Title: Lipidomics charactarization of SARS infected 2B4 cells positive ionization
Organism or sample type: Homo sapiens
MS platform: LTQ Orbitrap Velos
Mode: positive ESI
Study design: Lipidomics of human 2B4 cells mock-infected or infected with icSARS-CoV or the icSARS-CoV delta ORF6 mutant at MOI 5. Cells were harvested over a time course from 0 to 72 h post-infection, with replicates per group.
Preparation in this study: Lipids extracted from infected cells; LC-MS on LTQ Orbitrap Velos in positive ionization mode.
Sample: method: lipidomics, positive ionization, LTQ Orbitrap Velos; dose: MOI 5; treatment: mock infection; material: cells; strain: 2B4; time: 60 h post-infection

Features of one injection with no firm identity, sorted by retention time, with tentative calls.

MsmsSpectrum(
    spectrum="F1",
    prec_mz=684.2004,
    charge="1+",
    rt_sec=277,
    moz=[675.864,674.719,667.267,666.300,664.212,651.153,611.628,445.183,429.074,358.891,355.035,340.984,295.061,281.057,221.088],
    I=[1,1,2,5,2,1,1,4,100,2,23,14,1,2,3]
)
Likely siloxane background ion. This scan alone may not settle the call. Confidence 0.93.

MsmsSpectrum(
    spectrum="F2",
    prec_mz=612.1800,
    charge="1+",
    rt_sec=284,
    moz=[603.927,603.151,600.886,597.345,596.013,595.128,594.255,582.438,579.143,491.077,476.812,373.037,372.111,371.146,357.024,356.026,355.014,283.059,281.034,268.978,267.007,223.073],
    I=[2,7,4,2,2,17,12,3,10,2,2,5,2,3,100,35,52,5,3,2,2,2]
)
Likely siloxane background ion. This scan alone may not settle the call. Confidence 0.88.

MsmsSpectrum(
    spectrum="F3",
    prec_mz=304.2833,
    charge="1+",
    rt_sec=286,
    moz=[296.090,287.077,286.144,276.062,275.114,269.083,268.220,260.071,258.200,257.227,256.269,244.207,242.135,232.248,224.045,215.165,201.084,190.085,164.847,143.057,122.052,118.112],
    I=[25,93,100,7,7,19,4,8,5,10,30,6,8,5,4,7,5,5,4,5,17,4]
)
Composition C17H38NO3+; not identified further. This scan alone may not settle the call. Some main peaks are unassigned, so the spectrum may be mixed.

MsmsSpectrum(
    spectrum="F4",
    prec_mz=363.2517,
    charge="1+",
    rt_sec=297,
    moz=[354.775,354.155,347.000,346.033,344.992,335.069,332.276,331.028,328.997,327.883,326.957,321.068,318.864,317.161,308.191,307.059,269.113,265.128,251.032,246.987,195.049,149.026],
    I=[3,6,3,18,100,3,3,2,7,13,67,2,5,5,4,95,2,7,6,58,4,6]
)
Ion formula probably C22H35O4+. This scan alone may not settle the call. Some main peaks are unassigned, so the spectrum may be mixed.

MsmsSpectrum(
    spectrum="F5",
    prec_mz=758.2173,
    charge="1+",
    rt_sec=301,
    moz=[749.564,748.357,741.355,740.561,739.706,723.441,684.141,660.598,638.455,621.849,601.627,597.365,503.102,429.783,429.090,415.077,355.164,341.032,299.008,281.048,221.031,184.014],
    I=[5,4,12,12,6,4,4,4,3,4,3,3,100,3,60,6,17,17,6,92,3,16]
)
Likely siloxane background ion. This scan alone may not settle the call. Confidence 0.93.

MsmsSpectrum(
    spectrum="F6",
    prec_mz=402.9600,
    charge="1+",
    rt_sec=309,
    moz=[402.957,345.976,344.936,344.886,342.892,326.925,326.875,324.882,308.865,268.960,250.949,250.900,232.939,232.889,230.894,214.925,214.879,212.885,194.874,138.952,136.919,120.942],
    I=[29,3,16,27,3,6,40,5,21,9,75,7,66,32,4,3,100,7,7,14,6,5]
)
Likely inorganic or metal-containing ion. Confidence 0.80.

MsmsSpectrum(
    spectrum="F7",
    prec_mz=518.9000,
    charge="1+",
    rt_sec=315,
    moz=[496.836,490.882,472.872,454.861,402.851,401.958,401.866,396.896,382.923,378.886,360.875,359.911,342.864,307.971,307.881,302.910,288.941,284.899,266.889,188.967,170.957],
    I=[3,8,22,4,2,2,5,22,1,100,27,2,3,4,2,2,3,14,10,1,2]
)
Likely inorganic or metal-containing ion. Confidence 0.80.

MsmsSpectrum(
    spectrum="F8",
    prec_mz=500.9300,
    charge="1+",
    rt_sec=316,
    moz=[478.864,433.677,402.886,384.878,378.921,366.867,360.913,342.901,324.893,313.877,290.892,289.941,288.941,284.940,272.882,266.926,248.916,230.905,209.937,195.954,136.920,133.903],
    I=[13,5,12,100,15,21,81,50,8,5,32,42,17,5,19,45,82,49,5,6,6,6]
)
Likely inorganic or metal-containing ion. Confidence 0.80.

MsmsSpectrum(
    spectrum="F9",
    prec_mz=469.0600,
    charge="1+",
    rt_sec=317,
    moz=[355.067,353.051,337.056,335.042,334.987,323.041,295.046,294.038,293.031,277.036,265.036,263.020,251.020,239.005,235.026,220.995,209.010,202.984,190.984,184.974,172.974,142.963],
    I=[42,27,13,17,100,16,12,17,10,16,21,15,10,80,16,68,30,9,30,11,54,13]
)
Likely metal adduct ion. Confidence 0.51.

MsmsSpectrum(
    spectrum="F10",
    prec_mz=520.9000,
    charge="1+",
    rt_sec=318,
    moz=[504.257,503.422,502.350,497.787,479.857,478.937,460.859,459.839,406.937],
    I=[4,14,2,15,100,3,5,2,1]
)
Likely inorganic or metal-containing ion. This scan alone may not settle the call. Confidence 0.75.

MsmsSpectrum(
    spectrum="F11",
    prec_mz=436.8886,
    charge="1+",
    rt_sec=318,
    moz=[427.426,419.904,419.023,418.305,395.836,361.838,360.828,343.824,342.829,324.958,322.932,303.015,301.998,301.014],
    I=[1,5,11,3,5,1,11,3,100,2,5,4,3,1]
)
Likely inorganic or metal-containing ion. This scan alone may not settle the call. Confidence 0.78.

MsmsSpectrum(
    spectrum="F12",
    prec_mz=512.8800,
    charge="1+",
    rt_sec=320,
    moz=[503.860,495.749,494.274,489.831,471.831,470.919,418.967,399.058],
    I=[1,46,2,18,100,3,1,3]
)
Likely inorganic or metal-containing ion. Confidence 0.65.

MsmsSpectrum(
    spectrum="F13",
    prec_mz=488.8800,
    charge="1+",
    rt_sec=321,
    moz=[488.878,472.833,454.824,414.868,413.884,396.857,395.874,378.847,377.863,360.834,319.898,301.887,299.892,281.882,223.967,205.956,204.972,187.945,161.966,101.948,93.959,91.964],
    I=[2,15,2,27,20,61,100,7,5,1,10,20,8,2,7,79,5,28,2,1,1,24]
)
Likely inorganic or metal-containing ion. Confidence 0.80.

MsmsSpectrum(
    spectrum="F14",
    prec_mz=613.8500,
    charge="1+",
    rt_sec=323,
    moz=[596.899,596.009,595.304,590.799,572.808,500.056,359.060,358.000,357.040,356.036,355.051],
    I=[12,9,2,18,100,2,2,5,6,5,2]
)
Likely inorganic or metal-containing ion. This scan alone may not settle the call. Confidence 0.78.

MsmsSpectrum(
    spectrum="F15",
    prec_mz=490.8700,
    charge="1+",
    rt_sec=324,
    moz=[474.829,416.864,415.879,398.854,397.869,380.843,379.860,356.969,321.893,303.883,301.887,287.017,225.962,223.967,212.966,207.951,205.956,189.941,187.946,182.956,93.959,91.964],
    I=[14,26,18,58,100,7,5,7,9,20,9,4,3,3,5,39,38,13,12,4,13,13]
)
Likely inorganic or metal-containing ion. Confidence 0.80.
